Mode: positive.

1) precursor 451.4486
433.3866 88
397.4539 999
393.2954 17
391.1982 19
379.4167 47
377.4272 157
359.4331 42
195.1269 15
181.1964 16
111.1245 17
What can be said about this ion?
Tentative composition C30H59O2+. A better scan would help confirm this. Much of the strong signal is not assigned to this ion. Elutes at 68.8 min.

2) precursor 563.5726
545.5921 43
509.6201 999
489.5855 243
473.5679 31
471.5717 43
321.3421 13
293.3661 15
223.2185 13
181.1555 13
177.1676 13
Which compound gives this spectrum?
Reads as inorganic or metal-containing ion. A better scan would help confirm this. Confidence 0.78. Elutes at 68.9 min.

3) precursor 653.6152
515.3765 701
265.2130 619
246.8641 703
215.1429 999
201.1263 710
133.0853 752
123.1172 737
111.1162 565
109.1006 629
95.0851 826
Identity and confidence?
Tentative composition C40H81N2O4+. Elutes at 68.5 min.

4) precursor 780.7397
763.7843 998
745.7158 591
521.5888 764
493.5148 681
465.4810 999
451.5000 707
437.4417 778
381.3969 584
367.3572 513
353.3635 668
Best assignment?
Tentative composition C49H98NO5+. Elutes at 68.6 min.

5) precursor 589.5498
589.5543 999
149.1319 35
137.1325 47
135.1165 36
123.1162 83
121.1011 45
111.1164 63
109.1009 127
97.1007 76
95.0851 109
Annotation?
Candidate ion formulas, none certain: C34H73N2O5+, score 0.16. Small ions: 149.1319 C11H17+, 137.1325 C10H17+, 135.1165 C10H15+, 123.1162 C9H15+, 121.1011 C9H13+, 111.1164 C8H15+, 109.1009 C8H13+, 97.1007 C7H13+, 95.0851 C7H11+. Elutes at 68.4 min.

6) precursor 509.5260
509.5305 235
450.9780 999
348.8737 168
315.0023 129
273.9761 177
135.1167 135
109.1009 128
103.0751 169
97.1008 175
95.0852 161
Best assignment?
Tentative composition C34H69O2+. A better scan would help confirm this. Much of the strong signal is not assigned to this ion. Elutes at 68.9 min.

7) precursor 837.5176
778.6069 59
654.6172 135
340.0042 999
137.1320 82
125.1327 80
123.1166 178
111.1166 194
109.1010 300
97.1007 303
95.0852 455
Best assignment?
Small ions: 137.1320 C10H17+, 125.1327 C9H17+, 123.1166 C9H15+, 111.1166 C8H15+, 109.1010 C8H13+, 97.1007 C7H13+, 95.0852 C7H11+. Elutes at 68.7 min.

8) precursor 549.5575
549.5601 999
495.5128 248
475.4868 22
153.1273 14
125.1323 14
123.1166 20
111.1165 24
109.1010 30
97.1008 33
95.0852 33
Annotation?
Tentative composition C37H73O2+. Confidence 0.78. Elutes at 68.3 min.
Assigned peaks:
  95.0852 C7H11+
  97.1008 C7H13+
  109.1010 C8H13+
  111.1165 C8H15+
  123.1166 C9H15+
  125.1323 C9H17+
  153.1273 C10H17O+
  475.4868 C33H63O+ (C4H10O lost)
  495.5128 C33H67O2+ (C4H6 lost)
  549.5601 C37H73O2+ (precursor)

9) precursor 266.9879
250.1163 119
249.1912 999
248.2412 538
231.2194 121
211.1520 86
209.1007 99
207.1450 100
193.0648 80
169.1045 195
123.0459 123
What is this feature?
Reads as inorganic or metal-containing ion. A better scan would help confirm this. Confidence 0.78. Elutes at 68.7 min.

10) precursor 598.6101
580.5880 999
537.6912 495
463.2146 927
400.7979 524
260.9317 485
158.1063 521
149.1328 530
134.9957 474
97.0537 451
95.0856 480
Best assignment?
Tentative composition C38H80NO3+. A better scan would help confirm this. Elutes at 69.0 min.

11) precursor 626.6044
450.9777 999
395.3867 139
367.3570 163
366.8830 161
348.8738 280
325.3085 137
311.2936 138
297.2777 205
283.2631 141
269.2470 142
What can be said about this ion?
Tentative composition C39H80NO4+. Elutes at 68.4 min.

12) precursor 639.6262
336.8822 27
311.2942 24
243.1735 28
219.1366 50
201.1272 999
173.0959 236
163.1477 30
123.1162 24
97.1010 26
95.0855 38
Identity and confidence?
Candidate ion formulas, none certain: C41H83O4+, score 0.78. If right, neutral C41H82O4, [M+H]+. Elutes at 68.4 min.

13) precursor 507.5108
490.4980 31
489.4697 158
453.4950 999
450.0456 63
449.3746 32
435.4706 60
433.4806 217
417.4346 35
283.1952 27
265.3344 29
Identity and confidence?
Tentative composition C34H67O2+. A better scan would help confirm this. Much of the strong signal is not assigned to this ion. Elutes at 68.7 min.

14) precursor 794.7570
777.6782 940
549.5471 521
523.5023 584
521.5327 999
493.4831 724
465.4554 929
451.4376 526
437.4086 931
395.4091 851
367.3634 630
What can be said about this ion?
Tentative composition C50H100NO5+. A better scan would help confirm this. Elutes at 69.1 min.

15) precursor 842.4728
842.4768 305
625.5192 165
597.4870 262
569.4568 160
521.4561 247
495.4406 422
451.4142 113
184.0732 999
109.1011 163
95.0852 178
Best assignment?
Small ions: 109.1011 C8H13+, 95.0852 C7H11+. Elutes at 68.7 min.

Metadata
Source: Homo sapiens
MS platform: LTQ Orbitrap Velos
Study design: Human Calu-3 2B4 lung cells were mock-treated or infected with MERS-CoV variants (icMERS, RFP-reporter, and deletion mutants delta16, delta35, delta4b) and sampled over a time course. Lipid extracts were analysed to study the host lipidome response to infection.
Method: lipidomics, positive mode
Treatment: MERS-CoV expressing RFP infection
Material: Calu-3 2B4 cells
Time: 7 hours
Data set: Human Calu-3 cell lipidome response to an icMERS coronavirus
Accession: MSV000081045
